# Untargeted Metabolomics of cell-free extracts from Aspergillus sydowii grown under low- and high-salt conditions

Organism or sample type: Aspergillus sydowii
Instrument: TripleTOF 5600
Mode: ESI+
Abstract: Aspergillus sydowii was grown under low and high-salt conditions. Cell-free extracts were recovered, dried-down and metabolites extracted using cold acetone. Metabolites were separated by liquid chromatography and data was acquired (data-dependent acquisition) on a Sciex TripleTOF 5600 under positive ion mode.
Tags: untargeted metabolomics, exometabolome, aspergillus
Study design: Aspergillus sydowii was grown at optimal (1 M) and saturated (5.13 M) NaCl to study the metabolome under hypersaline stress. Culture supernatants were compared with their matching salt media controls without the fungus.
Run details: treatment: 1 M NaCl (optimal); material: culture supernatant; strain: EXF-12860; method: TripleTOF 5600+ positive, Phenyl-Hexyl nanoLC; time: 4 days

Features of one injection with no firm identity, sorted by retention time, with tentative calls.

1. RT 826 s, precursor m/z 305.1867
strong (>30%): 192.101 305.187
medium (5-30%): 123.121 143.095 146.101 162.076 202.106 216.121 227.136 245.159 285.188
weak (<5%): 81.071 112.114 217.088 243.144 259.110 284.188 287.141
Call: Tentative composition C17H25N2O3+. Confidence 0.59.
Fragment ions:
m/z 81.071 C6H9+
m/z 192.101 C11H14NO2+
m/z 305.187 C17H25N2O3+ precursor

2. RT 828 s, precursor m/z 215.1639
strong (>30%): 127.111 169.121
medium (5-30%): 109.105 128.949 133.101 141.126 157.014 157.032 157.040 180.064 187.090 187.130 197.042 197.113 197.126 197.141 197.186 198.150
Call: Likely formula C12H22O3 ([M+H]+, ion C12H23O3+).

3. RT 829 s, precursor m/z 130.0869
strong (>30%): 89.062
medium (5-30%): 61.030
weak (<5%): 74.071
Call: Tentative composition C6H12NO2+. Some main peaks are unassigned, so the spectrum may be mixed.

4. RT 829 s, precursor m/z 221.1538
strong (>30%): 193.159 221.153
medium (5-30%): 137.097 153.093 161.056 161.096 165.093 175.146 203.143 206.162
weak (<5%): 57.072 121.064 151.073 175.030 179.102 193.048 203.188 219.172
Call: Likely formula C14H20O2 ([M+H]+, ion C14H21O2+). A better scan would help confirm this. Confidence 0.81.
Ranked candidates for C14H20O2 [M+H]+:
2,6-Di-tert-butyl-1,4-benzoquinone, CC(C)(C)C1=CC(=O)C=C(C(C)(C)C)C1=O (0.24)
3,5-Di-tert-butyl-o-benzoquinone, CC(C)(C)C1=CC(=O)C(=O)C(C(C)(C)C)=C1 (0.08)
CC(C)(C)C1=CC(=O)C(C(C)(C)C)=CC1=O (0.05)
not listed (0.63)
Fragment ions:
m/z 121.064 C8H9O+
m/z 137.097 C9H13O+ loss of C5H8O
m/z 161.096 C11H13O+ loss of C3H8O
m/z 193.159 C13H21O+ loss of CO
m/z 203.143 C14H19O+ loss of H2O
m/z 221.153 C14H21O2+ precursor

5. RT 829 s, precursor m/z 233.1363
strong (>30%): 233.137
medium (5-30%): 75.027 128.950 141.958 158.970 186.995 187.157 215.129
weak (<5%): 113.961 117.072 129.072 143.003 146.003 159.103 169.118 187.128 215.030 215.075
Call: Tentative composition C11H21O5+. A better scan would help confirm this.

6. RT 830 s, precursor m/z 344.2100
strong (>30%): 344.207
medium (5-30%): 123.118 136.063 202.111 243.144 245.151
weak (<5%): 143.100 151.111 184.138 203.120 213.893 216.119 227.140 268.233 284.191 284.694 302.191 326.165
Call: Mass differences fit C2H4O2 to 284.191. Fragments with one fitting formula: 123.118 C9H15+. No confident formula. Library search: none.

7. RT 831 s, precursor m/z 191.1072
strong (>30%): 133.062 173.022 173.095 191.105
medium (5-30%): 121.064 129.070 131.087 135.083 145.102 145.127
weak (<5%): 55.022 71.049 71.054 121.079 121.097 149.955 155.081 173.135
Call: Mass differences fit CH2O2 to 145.102, C2H4O2 to 131.087. Fragments with one fitting formula: 145.102 C11H13+, 131.087 C10H11+. No confident formula. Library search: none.

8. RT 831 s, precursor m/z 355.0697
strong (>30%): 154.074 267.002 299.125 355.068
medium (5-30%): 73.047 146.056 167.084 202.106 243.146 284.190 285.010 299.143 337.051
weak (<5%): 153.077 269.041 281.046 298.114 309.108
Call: Reads as siloxane background ion. A better scan would help confirm this. Confidence 0.93.

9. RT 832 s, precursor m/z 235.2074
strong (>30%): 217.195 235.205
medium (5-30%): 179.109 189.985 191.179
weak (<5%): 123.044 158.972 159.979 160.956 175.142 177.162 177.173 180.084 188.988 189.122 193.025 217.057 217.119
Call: Tentative composition C16H27O+. A better scan would help confirm this. Confidence 0.89.
Ranked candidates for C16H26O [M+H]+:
CCCC1OC2CCCCC2C2=CCCCC21 (0.12)
CC(C)C1OC2CCCCC2C2=CCCCC21 (0.07)
4-(2,2,4,6,6-pentamethylcyclohex-3-en-1-yl)pent-3-en-2-one, CC(=O)C=C(C)C1C(C)(C)C=C(C)CC1(C)C (0.06)
not listed (0.75)
Fragment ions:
m/z 191.179 C14H23+ loss of C2H4O
m/z 217.195 C16H25+ loss of H2O
m/z 235.205 C16H27O+ precursor

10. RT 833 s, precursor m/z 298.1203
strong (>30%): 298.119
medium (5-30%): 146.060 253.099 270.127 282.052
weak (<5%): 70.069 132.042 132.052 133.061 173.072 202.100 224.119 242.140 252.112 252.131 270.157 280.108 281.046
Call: The ion is C16H16N3O3+.

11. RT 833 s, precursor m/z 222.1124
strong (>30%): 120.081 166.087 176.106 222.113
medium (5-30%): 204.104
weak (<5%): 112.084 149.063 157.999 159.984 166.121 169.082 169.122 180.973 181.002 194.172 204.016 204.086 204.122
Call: Likely 3-phenyl-2-(propanoylamino)propanoic acid, CCC(=O)NC(Cc1ccccc1)C(=O)O (C12H15NO3, [M+H]+). Confidence 0.73.
Ranked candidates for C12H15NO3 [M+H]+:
3-phenyl-2-(propanoylamino)propanoic acid, CCC(=O)NC(Cc1ccccc1)C(=O)O (0.73)
not listed (0.27)
Fragment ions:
m/z 120.081 C8H10N+ phenylalanine immonium
m/z 166.087 C9H12NO2+ loss of C3H4O
m/z 176.106 C11H14NO+ loss of CH2O2
m/z 222.113 C12H16NO3+ precursor

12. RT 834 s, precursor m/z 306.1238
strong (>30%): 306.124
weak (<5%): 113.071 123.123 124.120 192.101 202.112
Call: The ion is C16H17N3NaO2+. This ion alone may not settle the call.

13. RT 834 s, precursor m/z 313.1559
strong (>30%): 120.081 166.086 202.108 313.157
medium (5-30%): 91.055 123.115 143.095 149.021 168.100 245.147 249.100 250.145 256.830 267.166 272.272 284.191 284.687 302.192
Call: [M+H]+ of C18H20N2O3; probably Phe-Phe, NC(Cc1ccccc1)C(=O)NC(Cc1ccccc1)C(=O)O or a near isomer.

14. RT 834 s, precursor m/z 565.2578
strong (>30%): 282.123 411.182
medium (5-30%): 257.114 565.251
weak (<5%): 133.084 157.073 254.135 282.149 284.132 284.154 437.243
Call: Tentative composition C32H33N6O4+. Confidence 0.58.
Ranked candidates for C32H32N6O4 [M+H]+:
O=C1NC(Cc2cn(C34CC5C(=O)N6CCCC6C(=O)N5C3Nc3ccccc34)c3ccccc23)C(=O)N2CCCC12 (in silico) (0.11)
Iso-naseseazine B, O=C1NC(Cc2c[nH]c3cc(C45CC6C(=O)N7CCCC7C(=O)N6C4Nc4ccccc45)ccc23)C(=O)N2CCCC12 (0.08)
not listed (0.81)
Fragment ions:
m/z 257.114 C12H13N6O+
m/z 282.123 C16H16N3O2+
m/z 411.182 C25H23N4O2+
m/z 565.251 C32H33N6O4+ precursor

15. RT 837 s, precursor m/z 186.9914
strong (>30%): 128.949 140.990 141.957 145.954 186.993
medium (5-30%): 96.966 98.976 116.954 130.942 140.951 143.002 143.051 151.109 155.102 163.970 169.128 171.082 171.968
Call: Reads as inorganic or metal-containing ion. Confidence 0.80.

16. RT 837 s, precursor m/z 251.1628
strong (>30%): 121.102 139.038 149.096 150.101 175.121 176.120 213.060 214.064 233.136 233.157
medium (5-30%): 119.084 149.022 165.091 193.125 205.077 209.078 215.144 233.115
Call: Fragments with one fitting formula: 121.102 C9H13+. No confident formula. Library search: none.

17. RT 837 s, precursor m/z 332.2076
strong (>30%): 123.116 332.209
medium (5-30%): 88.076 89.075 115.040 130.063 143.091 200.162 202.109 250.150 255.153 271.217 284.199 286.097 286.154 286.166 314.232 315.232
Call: Mass differences fit C2H6O to 286.166. Fragments with one fitting formula: 88.076 C4H10NO+. No confident formula. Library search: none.

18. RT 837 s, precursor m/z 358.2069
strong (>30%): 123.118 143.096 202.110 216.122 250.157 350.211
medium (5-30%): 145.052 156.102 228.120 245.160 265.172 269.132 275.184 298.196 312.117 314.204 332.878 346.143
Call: Fragments with one fitting formula: 123.118 C9H15+. No confident formula. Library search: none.

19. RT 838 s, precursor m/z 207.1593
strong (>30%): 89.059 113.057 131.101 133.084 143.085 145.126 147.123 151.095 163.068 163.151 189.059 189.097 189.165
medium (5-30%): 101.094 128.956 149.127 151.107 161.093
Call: Tentative composition C10H23O4+.

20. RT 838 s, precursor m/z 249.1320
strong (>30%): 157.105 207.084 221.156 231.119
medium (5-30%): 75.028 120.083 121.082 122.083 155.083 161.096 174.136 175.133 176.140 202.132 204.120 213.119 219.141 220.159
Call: Tentative composition C15H21OS+. A better scan would help confirm this. Confidence 0.80.
Fragment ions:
m/z 157.105 C9H17S+ loss of C6H4O
m/z 161.096 C11H13O+ loss of C4H8S
m/z 207.084 C12H15OS+ loss of C3H6
m/z 231.119 C15H19S+ loss of H2O

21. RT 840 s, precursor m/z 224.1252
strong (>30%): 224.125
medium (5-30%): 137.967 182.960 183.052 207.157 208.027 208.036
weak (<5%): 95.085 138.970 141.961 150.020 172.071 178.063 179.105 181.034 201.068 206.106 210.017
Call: The ion is C10H19NNaO3+. This ion alone may not settle the call.

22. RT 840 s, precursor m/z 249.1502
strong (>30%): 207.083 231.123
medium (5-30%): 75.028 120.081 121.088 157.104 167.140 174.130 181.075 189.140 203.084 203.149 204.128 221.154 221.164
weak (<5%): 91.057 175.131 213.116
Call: Mass differences fit CH3NO to 204.128. No confident formula. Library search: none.

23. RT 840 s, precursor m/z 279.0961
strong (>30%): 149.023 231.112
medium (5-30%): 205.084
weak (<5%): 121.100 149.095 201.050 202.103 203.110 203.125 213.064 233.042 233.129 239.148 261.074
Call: Tentative composition C18H16OP+. A better scan would help confirm this. Some main peaks are unassigned, so the spectrum may be mixed.

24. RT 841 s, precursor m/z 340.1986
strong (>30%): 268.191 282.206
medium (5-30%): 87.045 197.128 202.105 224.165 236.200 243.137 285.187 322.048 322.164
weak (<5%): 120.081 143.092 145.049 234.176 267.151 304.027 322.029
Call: Fragments with one fitting formula: 87.045 C4H7O2+. No confident formula. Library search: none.

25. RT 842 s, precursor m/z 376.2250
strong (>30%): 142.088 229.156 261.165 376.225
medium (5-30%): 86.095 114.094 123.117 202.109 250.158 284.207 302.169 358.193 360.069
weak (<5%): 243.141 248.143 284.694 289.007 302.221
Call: Likely formula C20H29N3O4 ([M+H]+, ion C20H30N3O4+). Confidence 0.80.
Ranked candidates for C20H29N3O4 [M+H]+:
CC(C)C(C(=O)N1CCCC1C(=O)O)N(C)C(=O)C(N)Cc1ccccc1 (in silico) (0.20)
not listed (0.80)
Fragment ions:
m/z 86.095 C5H12N+
m/z 123.117 C9H15+
m/z 142.088 C7H12NO2+
m/z 202.109 C9H16NO4+
m/z 229.156 C11H21N2O3+
m/z 248.143 C18H18N+
m/z 250.158 C18H20N+
m/z 302.221 C18H28N3O+ loss of C2H2O3
m/z 376.225 C20H30N3O4+ precursor
